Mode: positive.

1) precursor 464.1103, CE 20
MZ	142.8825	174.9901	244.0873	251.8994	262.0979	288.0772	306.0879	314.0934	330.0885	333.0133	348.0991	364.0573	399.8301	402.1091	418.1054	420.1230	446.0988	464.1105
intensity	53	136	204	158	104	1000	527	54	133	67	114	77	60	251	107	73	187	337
assignment	-	-	C16H10N3+	-	C16H12N3O+	C17H10N3O2+	C17H12N3O3+	C19H12N3O2+	C19H12N3O3+	-	C19H14N3O4+	C18H10N3O6+	-	C22H16N3O5+ (loss of CH2O3)	-	-	C23H16N3O7+ (loss of H2O)	precursor
Annotation: Tentative composition C23H18N3O8+.

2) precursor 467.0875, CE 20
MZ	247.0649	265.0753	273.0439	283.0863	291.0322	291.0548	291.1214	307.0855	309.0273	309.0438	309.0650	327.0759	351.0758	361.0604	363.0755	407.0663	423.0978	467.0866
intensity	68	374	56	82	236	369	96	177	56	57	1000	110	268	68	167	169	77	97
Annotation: Ranked ion formulas (unconfirmed): C18H19N4O9S+ 0.31. Precursor loses C2H4O2 to 407.0663, C6H8O6 to 291.0548.

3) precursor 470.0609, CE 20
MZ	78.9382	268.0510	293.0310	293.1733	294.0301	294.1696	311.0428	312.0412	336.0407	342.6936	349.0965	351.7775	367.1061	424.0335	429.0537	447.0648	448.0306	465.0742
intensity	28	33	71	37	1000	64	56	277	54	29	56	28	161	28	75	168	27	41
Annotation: Ranked ion formulas (unconfirmed): C19H21ClN3O5S2+ 0.21.

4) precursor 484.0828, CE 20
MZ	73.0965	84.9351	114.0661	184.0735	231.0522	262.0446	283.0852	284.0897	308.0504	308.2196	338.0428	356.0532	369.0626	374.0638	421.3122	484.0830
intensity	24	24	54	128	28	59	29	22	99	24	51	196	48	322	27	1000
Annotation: Precursor loses C6H8O6 to 308.0504. Low-mass fragments fit 114.0661 C4H8N3O+.

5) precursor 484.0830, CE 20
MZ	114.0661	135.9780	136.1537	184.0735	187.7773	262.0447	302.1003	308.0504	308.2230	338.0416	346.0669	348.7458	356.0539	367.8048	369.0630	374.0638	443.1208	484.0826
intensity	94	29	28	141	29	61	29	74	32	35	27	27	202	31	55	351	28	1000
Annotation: Precursor loses C6H8O6 to 308.0504. Low-mass fragments fit 114.0661 C4H8N3O+.

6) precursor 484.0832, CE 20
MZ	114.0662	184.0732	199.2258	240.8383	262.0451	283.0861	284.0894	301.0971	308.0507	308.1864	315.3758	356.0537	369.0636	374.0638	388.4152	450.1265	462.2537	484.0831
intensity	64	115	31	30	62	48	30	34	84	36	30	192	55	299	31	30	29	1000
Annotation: Precursor loses C6H8O6 to 308.0507. Low-mass fragments fit 114.0662 C4H8N3O+.

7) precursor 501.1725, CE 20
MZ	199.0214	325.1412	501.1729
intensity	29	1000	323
assignment	-	C18H22NaO4+	precursor
Annotation: Tentative composition C24H30NaO10+.

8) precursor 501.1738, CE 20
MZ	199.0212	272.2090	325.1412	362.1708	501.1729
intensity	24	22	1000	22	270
assignment	-	-	C18H22NaO4+	-	precursor
Annotation: Tentative composition C24H30NaO10+.

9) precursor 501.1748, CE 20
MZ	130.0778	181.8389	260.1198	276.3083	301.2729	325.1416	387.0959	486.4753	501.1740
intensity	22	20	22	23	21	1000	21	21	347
assignment	-	-	-	-	-	C18H22NaO4+	-	-	precursor
Annotation: Tentative composition C24H30NaO10+. This scan alone may not settle the call.

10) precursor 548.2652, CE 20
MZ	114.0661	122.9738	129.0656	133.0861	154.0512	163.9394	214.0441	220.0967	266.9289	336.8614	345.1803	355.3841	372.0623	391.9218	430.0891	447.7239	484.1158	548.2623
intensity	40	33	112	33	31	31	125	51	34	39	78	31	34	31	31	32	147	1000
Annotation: Low-mass fragments fit 133.0861 C6H13O3+, 129.0656 C5H9N2O2+, 114.0661 C4H8N3O+. Possible markers: 133.0861 (polyethylene glycol unit).

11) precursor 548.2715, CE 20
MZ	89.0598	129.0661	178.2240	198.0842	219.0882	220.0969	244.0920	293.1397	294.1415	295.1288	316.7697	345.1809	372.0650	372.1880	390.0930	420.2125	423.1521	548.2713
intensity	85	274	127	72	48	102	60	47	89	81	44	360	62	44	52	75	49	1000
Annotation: Low-mass fragments fit 129.0661 C5H9N2O2+, 89.0598 C4H9O2+. Possible markers: 89.0598 (polyethylene glycol unit).

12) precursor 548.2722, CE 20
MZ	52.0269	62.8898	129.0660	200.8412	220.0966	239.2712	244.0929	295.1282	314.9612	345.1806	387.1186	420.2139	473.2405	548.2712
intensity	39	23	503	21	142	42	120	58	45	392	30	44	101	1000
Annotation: Ranked ion formulas (unconfirmed): C26H38N5O8+ 0.17. Precursor loses C2H5NO2 to 473.2405. Low-mass fragments fit 129.0660 C5H9N2O2+.

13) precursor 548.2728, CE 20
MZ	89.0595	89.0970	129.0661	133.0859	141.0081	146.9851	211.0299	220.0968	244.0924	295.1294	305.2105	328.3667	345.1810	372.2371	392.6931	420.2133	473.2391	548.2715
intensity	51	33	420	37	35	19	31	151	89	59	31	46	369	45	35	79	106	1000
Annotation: Low-mass fragments fit 133.0859 C6H13O3+, 129.0661 C5H9N2O2+, 89.0595 C4H9O2+.

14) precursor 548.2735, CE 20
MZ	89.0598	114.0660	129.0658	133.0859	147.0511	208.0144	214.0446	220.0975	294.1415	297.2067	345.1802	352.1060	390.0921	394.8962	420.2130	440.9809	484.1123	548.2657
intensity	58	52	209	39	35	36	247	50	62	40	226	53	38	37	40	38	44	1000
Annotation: Low-mass fragments fit 133.0859 C6H13O3+, 129.0658 C5H9N2O2+, 114.0660 C4H8N3O+, 89.0598 C4H9O2+. Possible markers: 133.0859 (polyethylene glycol unit), 89.0598 (polyethylene glycol unit).

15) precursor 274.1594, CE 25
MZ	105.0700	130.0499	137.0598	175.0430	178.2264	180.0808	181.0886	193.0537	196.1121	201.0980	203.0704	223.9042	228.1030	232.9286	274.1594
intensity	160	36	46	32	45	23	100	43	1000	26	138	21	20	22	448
assignment	C8H9+	-	-	-	-	-	-	-	C14H14N+ (loss of C6H6)	-	-	-	-	-	precursor
Annotation: C20H20N+; most likely C20H19N as [M+H]+. No structure assigned. This scan alone may not settle the call.
Chance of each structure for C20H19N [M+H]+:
- N-phenyl-2-(1-phenylethyl)aniline, CC(c1ccccc1)c1ccccc1Nc1ccccc1 0.36
- CC(c1ccccc1)c1cccc(-c2ccccc2)c1N (in silico) 0.07
- not listed 0.57

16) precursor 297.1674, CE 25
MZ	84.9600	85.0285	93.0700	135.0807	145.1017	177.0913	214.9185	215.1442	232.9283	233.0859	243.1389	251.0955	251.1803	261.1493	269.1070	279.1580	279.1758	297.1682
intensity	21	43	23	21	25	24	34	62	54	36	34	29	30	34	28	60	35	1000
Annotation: Tentative composition C14H26NaO5+. May be an in-source fragment.

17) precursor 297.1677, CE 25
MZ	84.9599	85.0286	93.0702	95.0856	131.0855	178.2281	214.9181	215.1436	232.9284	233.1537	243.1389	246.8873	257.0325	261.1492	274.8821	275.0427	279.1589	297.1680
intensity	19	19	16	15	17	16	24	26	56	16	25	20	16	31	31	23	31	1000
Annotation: Composition C14H26NaO5+; not identified further. May be an in-source fragment.

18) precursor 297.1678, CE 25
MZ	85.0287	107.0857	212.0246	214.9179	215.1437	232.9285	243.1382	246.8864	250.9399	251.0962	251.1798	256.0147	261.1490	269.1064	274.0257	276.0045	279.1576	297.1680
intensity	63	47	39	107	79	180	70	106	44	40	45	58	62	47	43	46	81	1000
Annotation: Tentative composition C14H26NaO5+. May be an in-source fragment.

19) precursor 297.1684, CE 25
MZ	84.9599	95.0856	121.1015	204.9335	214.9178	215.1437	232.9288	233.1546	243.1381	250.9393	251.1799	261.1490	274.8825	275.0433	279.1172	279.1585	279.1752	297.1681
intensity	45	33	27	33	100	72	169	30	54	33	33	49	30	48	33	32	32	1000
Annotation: Composition C14H26NaO5+; not identified further. May be an in-source fragment.

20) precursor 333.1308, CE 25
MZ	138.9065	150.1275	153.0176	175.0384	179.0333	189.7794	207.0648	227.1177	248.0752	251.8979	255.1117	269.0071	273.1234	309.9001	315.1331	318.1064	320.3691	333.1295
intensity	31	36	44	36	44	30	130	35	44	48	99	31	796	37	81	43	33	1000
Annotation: C16H22NaO6+; most likely C16H22O6 as [M+Na]+. No structure assigned.

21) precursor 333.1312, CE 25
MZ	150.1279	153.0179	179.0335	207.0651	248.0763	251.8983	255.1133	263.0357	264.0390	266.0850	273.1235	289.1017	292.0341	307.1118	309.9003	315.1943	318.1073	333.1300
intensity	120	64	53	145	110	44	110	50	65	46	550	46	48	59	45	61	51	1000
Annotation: C16H22NaO6+; most likely C16H22O6 as [M+Na]+. No structure assigned.

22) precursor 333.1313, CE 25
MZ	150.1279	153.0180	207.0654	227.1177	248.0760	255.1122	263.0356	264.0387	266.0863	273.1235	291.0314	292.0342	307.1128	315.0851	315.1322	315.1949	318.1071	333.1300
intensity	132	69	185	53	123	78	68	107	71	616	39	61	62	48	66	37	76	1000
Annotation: Composition C16H22NaO6+; not identified further. This scan alone may not settle the call.

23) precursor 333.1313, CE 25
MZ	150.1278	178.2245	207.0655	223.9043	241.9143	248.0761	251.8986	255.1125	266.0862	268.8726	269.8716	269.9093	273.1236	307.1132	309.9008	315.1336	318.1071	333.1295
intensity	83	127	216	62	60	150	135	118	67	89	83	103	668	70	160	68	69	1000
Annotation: C16H22NaO6+; most likely C16H22O6 as [M+Na]+. No structure assigned. Some main peaks are unassigned, so the spectrum may be mixed.

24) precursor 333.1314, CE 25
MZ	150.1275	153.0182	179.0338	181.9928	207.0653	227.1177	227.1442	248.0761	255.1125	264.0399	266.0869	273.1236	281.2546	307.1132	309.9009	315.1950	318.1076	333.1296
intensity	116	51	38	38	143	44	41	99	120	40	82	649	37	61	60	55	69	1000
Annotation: C16H22NaO6+; most likely C16H22O6 as [M+Na]+. No structure assigned.

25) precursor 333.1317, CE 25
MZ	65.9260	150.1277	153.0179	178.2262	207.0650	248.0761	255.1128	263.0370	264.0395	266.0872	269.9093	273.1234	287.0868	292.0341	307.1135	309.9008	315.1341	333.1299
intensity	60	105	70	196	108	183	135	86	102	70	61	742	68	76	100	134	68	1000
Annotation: Composition C16H22NaO6+; not identified further. This scan alone may not settle the call. Some main peaks are unassigned, so the spectrum may be mixed.

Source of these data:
Source given for the study: Homo sapiens
Dataset: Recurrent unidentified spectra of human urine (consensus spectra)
